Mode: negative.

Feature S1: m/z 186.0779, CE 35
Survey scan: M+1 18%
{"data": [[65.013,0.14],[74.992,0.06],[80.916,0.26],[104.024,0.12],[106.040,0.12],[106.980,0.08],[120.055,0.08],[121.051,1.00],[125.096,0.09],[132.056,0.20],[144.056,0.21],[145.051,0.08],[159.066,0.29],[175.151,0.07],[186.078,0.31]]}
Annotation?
Precursor loses HCN to 159.066. Best ion formula, uncertain: C9H8N5-. A better scan would help confirm this. RT 8.5 min.

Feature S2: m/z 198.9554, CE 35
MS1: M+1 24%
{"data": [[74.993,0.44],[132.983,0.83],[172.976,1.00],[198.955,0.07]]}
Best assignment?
Reads as inorganic or metal-containing ion. RT 8.6 min.

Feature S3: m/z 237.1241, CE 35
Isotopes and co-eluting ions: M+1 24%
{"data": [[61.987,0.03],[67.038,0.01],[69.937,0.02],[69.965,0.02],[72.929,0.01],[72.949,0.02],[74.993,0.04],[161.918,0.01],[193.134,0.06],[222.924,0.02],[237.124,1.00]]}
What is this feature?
Reads as inorganic or metal-containing ion. A better scan would help confirm this. RT 8.6 min.

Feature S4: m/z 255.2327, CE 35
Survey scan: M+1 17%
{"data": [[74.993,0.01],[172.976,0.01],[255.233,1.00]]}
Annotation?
Best ion formula, uncertain: C16H31O2-. A better scan would help confirm this. RT 8.6 min.

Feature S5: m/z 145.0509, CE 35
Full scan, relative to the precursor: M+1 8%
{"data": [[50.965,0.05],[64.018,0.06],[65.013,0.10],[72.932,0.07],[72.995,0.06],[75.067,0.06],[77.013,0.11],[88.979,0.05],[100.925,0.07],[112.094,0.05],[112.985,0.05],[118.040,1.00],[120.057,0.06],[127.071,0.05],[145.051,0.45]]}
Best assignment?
Precursor loses HCN to 118.040. Formula: undetermined. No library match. RT 8.6 min.

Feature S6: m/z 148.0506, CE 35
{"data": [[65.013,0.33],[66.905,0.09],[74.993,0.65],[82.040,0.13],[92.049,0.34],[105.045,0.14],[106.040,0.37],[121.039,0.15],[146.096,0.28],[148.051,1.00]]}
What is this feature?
Precursor loses C2H2O to 106.040. Formula: undetermined. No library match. The spectrum may be mixed. RT 8.6 min.

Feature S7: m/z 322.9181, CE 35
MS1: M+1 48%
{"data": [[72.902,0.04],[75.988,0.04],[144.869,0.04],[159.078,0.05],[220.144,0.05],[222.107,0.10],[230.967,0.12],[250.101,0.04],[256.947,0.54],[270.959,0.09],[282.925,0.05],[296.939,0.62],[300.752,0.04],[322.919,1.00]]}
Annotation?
Reads as inorganic or metal-containing ion. RT 8.6 min.

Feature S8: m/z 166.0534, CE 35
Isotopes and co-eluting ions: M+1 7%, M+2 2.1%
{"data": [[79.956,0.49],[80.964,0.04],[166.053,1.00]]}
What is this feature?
Reads as inorganic or metal-containing ion. RT 8.6 min.

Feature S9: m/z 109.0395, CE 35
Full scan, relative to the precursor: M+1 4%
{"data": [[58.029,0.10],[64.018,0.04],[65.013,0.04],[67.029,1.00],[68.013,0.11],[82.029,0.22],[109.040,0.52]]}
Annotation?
Precursor loses HCN to 82.029, C2H2O to 67.029. Formula: undetermined. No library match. RT 8.6 min.

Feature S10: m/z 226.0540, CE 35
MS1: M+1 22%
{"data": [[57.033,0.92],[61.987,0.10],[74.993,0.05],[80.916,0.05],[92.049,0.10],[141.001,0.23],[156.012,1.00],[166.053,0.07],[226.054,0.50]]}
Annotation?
Best ion formula, uncertain: C10H12NO3S-. The call may need more than this one scan. RT 8.6 min.

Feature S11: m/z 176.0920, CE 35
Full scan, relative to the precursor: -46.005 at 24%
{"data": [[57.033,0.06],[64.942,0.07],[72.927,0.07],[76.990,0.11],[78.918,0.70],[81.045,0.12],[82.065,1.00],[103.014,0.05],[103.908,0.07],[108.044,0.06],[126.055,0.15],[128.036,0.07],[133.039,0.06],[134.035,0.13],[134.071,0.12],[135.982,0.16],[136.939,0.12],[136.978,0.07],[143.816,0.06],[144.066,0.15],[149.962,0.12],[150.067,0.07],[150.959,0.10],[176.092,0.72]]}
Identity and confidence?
Precursor loses CH4O to 144.066. Formula: undetermined. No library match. RT 8.7 min.

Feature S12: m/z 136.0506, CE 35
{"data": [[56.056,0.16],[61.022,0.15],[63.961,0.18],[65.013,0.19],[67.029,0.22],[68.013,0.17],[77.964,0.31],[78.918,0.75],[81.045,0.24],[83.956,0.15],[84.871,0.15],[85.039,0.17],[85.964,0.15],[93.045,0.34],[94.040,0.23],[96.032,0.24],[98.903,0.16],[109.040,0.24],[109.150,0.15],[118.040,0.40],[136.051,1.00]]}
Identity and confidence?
Precursor loses H2O to 118.040, HCN to 109.040, C2H2O to 94.040, HNCO to 93.045. Formula: undetermined. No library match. RT 8.7 min.

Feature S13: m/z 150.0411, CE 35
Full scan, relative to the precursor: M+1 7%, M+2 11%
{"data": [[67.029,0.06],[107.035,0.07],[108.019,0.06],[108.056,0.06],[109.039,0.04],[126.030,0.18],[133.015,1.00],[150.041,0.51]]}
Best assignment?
Precursor loses NH3 to 133.015. By mass alone: 107.035 C3H7O4-. Formula: undetermined. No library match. RT 8.8 min.

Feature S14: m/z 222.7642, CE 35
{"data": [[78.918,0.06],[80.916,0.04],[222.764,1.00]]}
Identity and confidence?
Reads as inorganic or metal-containing ion. RT 8.8 min.

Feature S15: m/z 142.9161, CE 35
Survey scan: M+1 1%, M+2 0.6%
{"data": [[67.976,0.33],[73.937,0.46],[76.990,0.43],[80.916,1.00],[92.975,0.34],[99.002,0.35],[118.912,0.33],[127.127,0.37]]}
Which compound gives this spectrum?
Reads as inorganic or metal-containing ion. RT 8.9 min.

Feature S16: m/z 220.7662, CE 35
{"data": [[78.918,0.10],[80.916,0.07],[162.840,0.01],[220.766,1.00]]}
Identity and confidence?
Reads as inorganic or metal-containing ion. RT 8.9 min.

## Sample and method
Acquired on: Q Exactive
Study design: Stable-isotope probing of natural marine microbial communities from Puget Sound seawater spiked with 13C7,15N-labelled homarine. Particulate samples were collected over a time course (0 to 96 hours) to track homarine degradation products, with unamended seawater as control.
Run type: pooled QC
Method: HILIC negative mode DDA
Run details: chromatography: HILIC; SeQuant ZIC- pHILIC (150 x 2.1mm,5um); material: Marine particulate matter
Project: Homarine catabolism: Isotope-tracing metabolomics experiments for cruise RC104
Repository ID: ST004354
